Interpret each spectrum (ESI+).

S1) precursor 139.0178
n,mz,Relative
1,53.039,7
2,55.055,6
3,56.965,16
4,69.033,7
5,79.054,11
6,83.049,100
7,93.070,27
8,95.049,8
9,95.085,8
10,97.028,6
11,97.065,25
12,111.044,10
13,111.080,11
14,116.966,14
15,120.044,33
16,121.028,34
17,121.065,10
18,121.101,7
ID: Reads as calcium adduct ion (CaC4H7N2O+). This scan alone may not settle the call. It comes off at 3.9 min.

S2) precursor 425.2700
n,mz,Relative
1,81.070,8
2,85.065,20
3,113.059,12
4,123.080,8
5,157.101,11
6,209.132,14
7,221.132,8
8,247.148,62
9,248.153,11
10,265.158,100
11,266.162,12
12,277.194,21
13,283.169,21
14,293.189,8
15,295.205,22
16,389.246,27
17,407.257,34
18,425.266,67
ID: Best ion formula, uncertain: C27H37O4+. Possibly formed in the source. It comes off at 3.9 min.
Peaks:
- 81.070 = C6H9+
- 85.065 = C5H9O+
- 113.059 = C6H9O2+
- 123.080 = C8H11O+
- 157.101 = C12H13+
- 209.132 = C16H17+
- 221.132 = C17H17+
- 247.148 = C19H19+ loss of C8H18O4
- 265.158 = C19H21O+ loss of C8H16O3
- 277.194 = C21H25+ loss of C6H12O4
- 283.169 = C19H23O2+ loss of C8H14O2
- 293.189 = C21H25O+ loss of C6H12O3
- 295.205 = C21H27O+ loss of C6H10O3
- 389.246 = C27H33O2+ loss of 2 H2O
- 407.257 = C27H35O3+ loss of H2O
- 425.266 = C27H37O4+ precursor

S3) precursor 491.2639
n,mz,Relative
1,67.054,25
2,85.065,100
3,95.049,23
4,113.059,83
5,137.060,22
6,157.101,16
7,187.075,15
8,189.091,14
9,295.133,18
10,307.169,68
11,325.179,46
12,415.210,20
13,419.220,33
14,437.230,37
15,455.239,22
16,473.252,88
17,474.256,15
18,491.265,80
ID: Likely formula C27H38O8 ([M+H]+, ion C27H39O8+). It comes off at 3.9 min.
Peaks:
- 67.054 = C5H7+
- 85.065 = C5H9O+
- 95.049 = C6H7O+
- 113.059 = C6H9O2+
- 137.060 = C8H9O2+
- 157.101 = C12H13+
- 187.075 = C12H11O2+
- 189.091 = C12H13O2+
- 325.179 = C21H25O3+ loss of C6H14O5
- 415.210 = C24H31O6+ loss of C3H8O2
- 419.220 = C27H31O4+ loss of H8O4
- 437.230 = C27H33O5+ loss of 3 H2O
- 473.252 = C27H37O7+ loss of H2O
- 491.265 = C27H39O8+ precursor

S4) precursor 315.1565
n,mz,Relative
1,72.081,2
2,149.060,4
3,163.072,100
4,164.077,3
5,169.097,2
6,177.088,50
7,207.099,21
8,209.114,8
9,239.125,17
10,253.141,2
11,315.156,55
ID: Best ion formula, uncertain: C17H24NaO4+. Another ion of the same compound would help confirm this. It comes off at 3.9 min.
Peaks:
- 163.072 = C8H12NaO2+ loss of C9H12O2
- 177.088 = C9H14NaO2+ loss of C8H10O2
- 207.099 = C10H16NaO3+ loss of C7H8O
- 209.114 = C10H18NaO3+ loss of C7H6O
- 239.125 = C11H20NaO4+ loss of C6H4
- 315.156 = C17H24NaO4+ precursor

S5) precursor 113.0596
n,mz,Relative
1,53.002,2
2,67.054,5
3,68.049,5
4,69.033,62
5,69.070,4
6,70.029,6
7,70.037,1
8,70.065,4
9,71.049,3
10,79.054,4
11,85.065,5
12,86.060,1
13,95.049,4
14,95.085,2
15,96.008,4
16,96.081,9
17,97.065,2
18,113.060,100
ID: [M+H-H2O]+ of C6H10O3; best candidate, uncertain: (Hydroxyethyl)methacrylate, C=C(C)C(=O)OCCO. It comes off at 4.0 min.
Chance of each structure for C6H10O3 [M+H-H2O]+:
- (Hydroxyethyl)methacrylate, C=C(C)C(=O)OCCO (0.66)
- something else (0.34)
Peaks:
- 67.054 = C5H7+ loss of CH2O2
- 69.033 = C4H5O+ loss of C2H4O
- 69.070 = C5H9+ loss of CO2
- 71.049 = C4H7O+ loss of C2H2O
- 85.065 = C5H9O+ loss of CO
- 95.049 = C6H7O+ loss of H2O
- 113.060 = C6H9O2+ precursor

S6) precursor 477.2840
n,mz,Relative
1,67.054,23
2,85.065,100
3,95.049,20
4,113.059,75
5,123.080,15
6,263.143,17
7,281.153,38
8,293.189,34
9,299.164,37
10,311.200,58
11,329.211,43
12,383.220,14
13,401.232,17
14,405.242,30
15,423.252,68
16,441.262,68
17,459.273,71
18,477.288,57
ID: Precursor loses H2O to 459.273, 2 H2O to 441.262, 3 H2O to 423.252. Fragments with one fitting formula: 123.080 C8H11O+, 113.059 C6H9O2+, 95.049 C6H7O+, 85.065 C5H9O+, 67.054 C5H7+. Formula: undetermined. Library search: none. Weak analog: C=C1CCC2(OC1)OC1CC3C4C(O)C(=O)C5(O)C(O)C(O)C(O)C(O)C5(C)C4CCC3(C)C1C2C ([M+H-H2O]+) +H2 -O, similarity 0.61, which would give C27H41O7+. It comes off at 4.0 min.

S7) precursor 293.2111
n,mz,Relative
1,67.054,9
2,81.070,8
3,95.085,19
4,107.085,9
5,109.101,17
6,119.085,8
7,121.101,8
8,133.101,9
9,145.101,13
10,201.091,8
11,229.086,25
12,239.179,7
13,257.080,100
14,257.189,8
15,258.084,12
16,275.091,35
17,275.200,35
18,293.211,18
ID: Composition C18H29O3+; not identified further. Some main peaks are unassigned, so the spectrum may be mixed. It comes off at 4.0 min.

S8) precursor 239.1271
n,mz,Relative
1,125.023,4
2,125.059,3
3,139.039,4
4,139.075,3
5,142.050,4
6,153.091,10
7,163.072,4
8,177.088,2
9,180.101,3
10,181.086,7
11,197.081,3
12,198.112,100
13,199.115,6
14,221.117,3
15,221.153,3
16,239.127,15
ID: Likely formula C13H18O4 ([M+H]+, ion C13H19O4+). Some main peaks are unassigned, so the spectrum may be mixed. It comes off at 4.0 min.

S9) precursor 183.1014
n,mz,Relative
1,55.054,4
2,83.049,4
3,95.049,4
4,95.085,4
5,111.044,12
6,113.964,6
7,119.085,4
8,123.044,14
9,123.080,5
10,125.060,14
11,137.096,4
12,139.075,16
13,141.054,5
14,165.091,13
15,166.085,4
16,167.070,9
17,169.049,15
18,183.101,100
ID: Likely formula C10H14O3 ([M+H]+, ion C10H15O3+). It comes off at 4.1 min.
Peaks:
- 55.054 = C4H7+ loss of C6H8O3
- 83.049 = C5H7O+ loss of C5H8O2
- 95.049 = C6H7O+ loss of C4H8O2
- 95.085 = C7H11+ loss of C3H4O3
- 111.044 = C6H7O2+ loss of C4H8O
- 119.085 = C9H11+ loss of CH2O2 + H2O
- 123.044 = C7H7O2+ loss of C3H8O
- 123.080 = C8H11O+ loss of C2H4O2
- 125.060 = C7H9O2+ loss of C3H6O
- 137.096 = C9H13O+ loss of CH2O2
- 139.075 = C8H11O2+ loss of C2H4O
- 141.054 = C7H9O3+ loss of C3H6
- 165.091 = C10H13O2+ loss of H2O
- 167.070 = C9H11O3+ loss of CH4
- 183.101 = C10H15O3+ precursor

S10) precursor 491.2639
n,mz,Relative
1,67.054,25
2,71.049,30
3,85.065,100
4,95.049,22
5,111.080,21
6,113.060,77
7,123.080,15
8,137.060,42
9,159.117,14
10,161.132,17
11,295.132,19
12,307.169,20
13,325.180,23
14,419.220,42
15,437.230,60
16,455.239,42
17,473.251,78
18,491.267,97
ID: Fragments with one fitting formula: 161.132 C12H17+, 159.117 C12H15+, 137.060 C8H9O2+, 123.080 C8H11O+, 113.060 C6H9O2+, 111.080 C7H11O+, 95.049 C6H7O+, 85.065 C5H9O+, 71.049 C4H7O+, 67.054 C5H7+. Formula: undetermined. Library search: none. It comes off at 4.1 min.

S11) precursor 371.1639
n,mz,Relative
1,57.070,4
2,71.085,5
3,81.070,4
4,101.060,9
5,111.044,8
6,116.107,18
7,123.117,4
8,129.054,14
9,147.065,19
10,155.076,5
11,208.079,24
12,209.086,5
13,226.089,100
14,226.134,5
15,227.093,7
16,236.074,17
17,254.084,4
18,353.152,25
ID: Fragments with one fitting formula: 147.065 C6H11O4+, 129.054 C6H9O3+, 116.107 C6H14NO+, 111.044 C6H7O2+, 101.060 C5H9O2+. Ranked ion formulas (unconfirmed): C17H27N2O5S+ 0.21. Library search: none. It comes off at 4.2 min.

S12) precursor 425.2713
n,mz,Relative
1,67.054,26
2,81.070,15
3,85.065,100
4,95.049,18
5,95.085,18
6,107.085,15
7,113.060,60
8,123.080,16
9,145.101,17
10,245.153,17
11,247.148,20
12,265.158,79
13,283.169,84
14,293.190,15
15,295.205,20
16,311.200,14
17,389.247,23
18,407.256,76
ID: Fragments with one fitting formula: 145.101 C11H13+, 123.080 C8H11O+, 113.060 C6H9O2+, 107.085 C8H11+, 95.085 C7H11+, 95.049 C6H7O+, 85.065 C5H9O+, 81.070 C6H9+, 67.054 C5H7+. Formula: undetermined. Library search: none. It comes off at 4.2 min.

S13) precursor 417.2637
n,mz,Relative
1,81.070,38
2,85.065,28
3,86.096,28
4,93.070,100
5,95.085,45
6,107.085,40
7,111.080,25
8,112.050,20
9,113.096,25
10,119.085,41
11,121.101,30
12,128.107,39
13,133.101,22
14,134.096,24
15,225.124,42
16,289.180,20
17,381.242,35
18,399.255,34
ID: Precursor loses 2 H2O to 381.242. Fragments with one fitting formula: 134.096 C9H12N+, 133.101 C10H13+, 128.107 C7H14NO+, 119.085 C9H11+, 113.096 C7H13O+, 112.050 C4H6N3O+, 111.080 C7H11O+, 107.085 C8H11+, 95.085 C7H11+, 93.070 C7H9+, 86.096 C5H12N+, 85.065 C5H9O+, 81.070 C6H9+. Often a marker: 86.096 (leucine or isoleucine immonium); isomers are possible. Formula: undetermined. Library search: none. It comes off at 4.3 min.

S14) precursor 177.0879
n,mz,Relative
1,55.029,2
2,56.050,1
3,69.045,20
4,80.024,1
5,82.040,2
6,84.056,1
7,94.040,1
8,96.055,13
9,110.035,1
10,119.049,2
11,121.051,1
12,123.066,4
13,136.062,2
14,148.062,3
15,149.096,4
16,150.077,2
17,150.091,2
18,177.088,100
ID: Likely formula C7H8N6 ([M+H]+, ion C7H9N6+). It comes off at 4.3 min.
Peaks:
- 55.029 = C2H3N2+ loss of C5H6N4
- 56.050 = C3H6N+ loss of C4H3N5
- 69.045 = C3H5N2+ loss of C4H4N4
- 80.024 = C3H2N3+ loss of C4H7N3
- 82.040 = C3H4N3+ loss of C4H5N3
- 84.056 = C3H6N3+ loss of C4H3N3
- 94.040 = C4H4N3+ loss of C3H5N3
- 96.055 = C4H6N3+ loss of C3H3N3
- 121.051 = C5H5N4+ loss of C2H4N2
- 123.066 = C5H7N4+ loss of C2H2N2
- 136.062 = C5H6N5+ loss of C2H3N
- 148.062 = C6H6N5+ loss of CH3N
- 150.077 = C6H8N5+ loss of HCN
- 177.088 = C7H9N6+ precursor

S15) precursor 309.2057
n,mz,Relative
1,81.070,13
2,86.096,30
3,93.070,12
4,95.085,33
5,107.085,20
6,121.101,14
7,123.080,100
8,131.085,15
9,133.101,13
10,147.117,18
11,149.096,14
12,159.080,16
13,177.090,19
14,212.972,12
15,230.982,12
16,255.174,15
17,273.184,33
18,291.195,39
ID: Precursor loses H2O to 291.195, 2 H2O to 273.184, 3 H2O to 255.174. Fragments with one fitting formula: 149.096 C10H13O+, 147.117 C11H15+, 133.101 C10H13+, 131.085 C10H11+, 123.080 C8H11O+, 107.085 C8H11+, 95.085 C7H11+, 93.070 C7H9+, 86.096 C5H12N+, 81.070 C6H9+. Often a marker: 86.096 (leucine or isoleucine immonium); isomers are possible. Formula: undetermined. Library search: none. It comes off at 4.4 min.

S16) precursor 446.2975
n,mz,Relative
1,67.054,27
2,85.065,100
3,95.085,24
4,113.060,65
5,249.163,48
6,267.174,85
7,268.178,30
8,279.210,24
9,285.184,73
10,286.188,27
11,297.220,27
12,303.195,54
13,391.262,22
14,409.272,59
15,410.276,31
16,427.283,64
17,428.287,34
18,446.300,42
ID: Likely formula C27H40O5 ([M+H]+, ion C27H41O5+). Class: Steroids and steroid derivatives. The selected precursor is its M+1 isotope peak. It comes off at 4.4 min.

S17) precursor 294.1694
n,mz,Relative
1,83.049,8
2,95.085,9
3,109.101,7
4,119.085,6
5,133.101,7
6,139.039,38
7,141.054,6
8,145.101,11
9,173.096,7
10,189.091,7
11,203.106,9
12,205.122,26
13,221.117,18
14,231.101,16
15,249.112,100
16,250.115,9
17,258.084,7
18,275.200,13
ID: Best ion formula, uncertain: C16H24NO4+. It comes off at 4.4 min.
Peaks:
- 83.049 = C5H7O+
- 95.085 = C7H11+ loss of C9H13NO4
- 109.101 = C8H13+ loss of C8H11NO4
- 119.085 = C9H11+ loss of C7H13NO4
- 133.101 = C10H13+ loss of C6H11NO4
- 139.039 = C7H7O3+ loss of C9H17NO
- 141.054 = C7H9O3+ loss of C9H15NO
- 145.101 = C11H13+ loss of C5H11NO4
- 173.096 = C12H13O+ loss of C4H11NO3
- 189.091 = C12H13O2+ loss of C4H11NO2
- 203.106 = C13H15O2+ loss of C3H9NO2
- 205.122 = C13H17O2+ loss of C3H7NO2
- 221.117 = C13H17O3+ loss of C3H7NO
- 231.101 = C14H15O3+ loss of C2H9NO
- 249.112 = C14H17O4+ loss of C2H7N

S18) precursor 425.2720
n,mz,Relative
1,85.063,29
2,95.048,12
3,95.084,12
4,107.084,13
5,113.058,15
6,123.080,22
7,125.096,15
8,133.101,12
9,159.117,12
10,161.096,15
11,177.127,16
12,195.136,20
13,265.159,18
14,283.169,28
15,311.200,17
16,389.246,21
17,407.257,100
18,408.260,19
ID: Fragments with one fitting formula: 159.117 C12H15+, 133.101 C10H13+, 125.096 C8H13O+, 123.080 C8H11O+. Formula: undetermined. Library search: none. It comes off at 4.5 min.

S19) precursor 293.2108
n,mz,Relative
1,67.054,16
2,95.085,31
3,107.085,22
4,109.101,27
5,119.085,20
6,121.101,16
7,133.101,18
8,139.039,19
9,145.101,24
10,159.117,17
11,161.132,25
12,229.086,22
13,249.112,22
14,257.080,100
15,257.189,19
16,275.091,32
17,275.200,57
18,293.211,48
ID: Composition C18H29O3+; not identified further. It comes off at 4.5 min.
Peaks:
- 67.054 = C5H7+
- 95.085 = C7H11+ loss of C11H18O3
- 107.085 = C8H11+ loss of C10H18O3
- 109.101 = C8H13+ loss of C10H16O3
- 119.085 = C9H11+ loss of C9H18O3
- 133.101 = C10H13+ loss of C8H16O3
- 139.039 = C7H7O3+ loss of C11H22
- 145.101 = C11H13+ loss of C7H16O3
- 159.117 = C12H15+ loss of C6H14O3
- 161.132 = C12H17+ loss of C6H12O3
- 257.189 = C18H25O+ loss of 2 H2O
- 275.200 = C18H27O2+ loss of H2O
- 293.211 = C18H29O3+ precursor

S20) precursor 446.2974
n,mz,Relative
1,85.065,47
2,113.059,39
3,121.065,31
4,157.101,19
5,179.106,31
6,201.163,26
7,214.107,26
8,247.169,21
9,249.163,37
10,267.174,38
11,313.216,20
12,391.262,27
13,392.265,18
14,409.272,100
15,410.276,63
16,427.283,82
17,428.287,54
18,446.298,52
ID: Likely formula C27H40O5 ([M+H]+, ion C27H41O5+). The selected precursor is its M+1 isotope peak. It comes off at 4.6 min.

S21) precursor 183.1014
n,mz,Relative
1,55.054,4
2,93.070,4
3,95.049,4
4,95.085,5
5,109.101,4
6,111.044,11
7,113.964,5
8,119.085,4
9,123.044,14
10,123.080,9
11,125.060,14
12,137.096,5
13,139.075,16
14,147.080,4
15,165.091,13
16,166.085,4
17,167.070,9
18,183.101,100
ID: Likely formula C10H14O3 ([M+H]+, ion C10H15O3+). It comes off at 4.6 min.
Peaks:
- 55.054 = C4H7+ loss of C6H8O3
- 93.070 = C7H9+ loss of C3H6O3
- 95.049 = C6H7O+ loss of C4H8O2
- 95.085 = C7H11+ loss of C3H4O3
- 109.101 = C8H13+ loss of C2H2O3
- 111.044 = C6H7O2+ loss of C4H8O
- 119.085 = C9H11+ loss of CH2O2 + H2O
- 123.044 = C7H7O2+ loss of C3H8O
- 123.080 = C8H11O+ loss of C2H4O2
- 125.060 = C7H9O2+ loss of C3H6O
- 137.096 = C9H13O+ loss of CH2O2
- 139.075 = C8H11O2+ loss of C2H4O
- 147.080 = C10H11O+ loss of 2 H2O
- 165.091 = C10H13O2+ loss of H2O
- 167.070 = C9H11O3+ loss of CH4
- 183.101 = C10H15O3+ precursor

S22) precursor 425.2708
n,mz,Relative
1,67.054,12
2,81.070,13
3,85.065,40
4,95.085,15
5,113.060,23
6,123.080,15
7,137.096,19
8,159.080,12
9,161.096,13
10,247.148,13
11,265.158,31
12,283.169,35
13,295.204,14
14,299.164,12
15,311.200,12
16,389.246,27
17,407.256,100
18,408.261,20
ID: Fragments with one fitting formula: 137.096 C9H13O+, 123.080 C8H11O+, 113.060 C6H9O2+, 95.085 C7H11+, 85.065 C5H9O+, 81.070 C6H9+, 67.054 C5H7+. Formula: undetermined. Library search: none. It comes off at 4.7 min.

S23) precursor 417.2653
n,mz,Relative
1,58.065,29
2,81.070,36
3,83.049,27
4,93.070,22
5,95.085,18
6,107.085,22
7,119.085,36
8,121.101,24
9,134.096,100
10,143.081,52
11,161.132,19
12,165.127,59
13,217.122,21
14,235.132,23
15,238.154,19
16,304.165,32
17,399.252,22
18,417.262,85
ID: Fragments with one fitting formula: 165.127 C11H17O+, 161.132 C12H17+, 143.081 C6H11N2O2+, 134.096 C9H12N+, 119.085 C9H11+, 107.085 C8H11+, 95.085 C7H11+, 93.070 C7H9+, 83.049 C5H7O+, 81.070 C6H9+, 58.065 C3H8N+. Formula: undetermined. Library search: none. It comes off at 4.7 min.

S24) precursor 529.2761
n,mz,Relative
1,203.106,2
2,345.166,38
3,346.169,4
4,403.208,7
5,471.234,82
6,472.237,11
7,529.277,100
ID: Likely formula C28H42O8 ([M+Na]+, ion C28H42NaO8+). It comes off at 4.7 min.
Peaks:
- 345.166 = C18H26NaO5+ loss of C10H16O3
- 403.208 = C21H32NaO6+ loss of C7H10O2
- 471.234 = C25H36NaO7+ loss of C3H6O
- 529.277 = C28H42NaO8+ precursor

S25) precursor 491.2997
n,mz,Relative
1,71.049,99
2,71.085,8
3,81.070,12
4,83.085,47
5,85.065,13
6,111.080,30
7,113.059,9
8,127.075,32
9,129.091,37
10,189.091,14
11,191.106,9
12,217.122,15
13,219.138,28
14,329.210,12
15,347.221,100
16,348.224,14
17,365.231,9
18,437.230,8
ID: Best ion formula, uncertain: C28H43O7+. It comes off at 4.7 min.
Peaks:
- 71.049 = C4H7O+
- 71.085 = C5H11+
- 81.070 = C6H9+
- 83.085 = C6H11+
- 85.065 = C5H9O+
- 111.080 = C7H11O+
- 113.059 = C6H9O2+
- 127.075 = C7H11O2+
- 129.091 = C7H13O2+
- 189.091 = C12H13O2+
- 191.106 = C12H15O2+
- 217.122 = C14H17O2+
- 219.138 = C14H19O2+
- 329.210 = C21H29O3+ loss of C7H14O4
- 347.221 = C21H31O4+ loss of C7H12O3
- 365.231 = C21H33O5+ loss of C7H10O2

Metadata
Sample origin: Alternaria
MS platform: Q Exactive
Study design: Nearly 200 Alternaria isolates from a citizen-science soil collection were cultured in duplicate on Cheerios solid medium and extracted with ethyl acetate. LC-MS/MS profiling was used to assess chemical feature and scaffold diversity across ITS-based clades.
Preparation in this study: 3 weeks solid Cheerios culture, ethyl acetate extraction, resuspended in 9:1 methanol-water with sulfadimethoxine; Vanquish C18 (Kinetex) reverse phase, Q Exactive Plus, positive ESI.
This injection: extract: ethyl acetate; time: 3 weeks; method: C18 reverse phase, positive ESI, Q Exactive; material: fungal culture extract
Title: Chemical and Genetic Fungal Diversity
MassIVE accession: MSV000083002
